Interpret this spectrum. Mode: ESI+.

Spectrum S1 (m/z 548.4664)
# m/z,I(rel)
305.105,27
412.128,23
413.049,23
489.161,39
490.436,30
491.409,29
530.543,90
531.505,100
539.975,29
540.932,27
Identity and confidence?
Best ion formula, uncertain: C34H62NO4+. A better scan would help confirm this. Some main peaks are unassigned, so the spectrum may be mixed. tR 87.7 min.

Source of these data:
Organism: Homo sapiens
MS platform: LTQ Orbitrap Velos
Preparation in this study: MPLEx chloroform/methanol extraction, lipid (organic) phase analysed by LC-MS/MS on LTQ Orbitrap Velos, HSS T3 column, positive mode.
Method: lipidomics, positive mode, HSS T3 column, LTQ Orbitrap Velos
Treatment: mock infection
Time: 48 h
Material: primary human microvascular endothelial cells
Extract: MPLEx chloroform phase (lipids)
Project: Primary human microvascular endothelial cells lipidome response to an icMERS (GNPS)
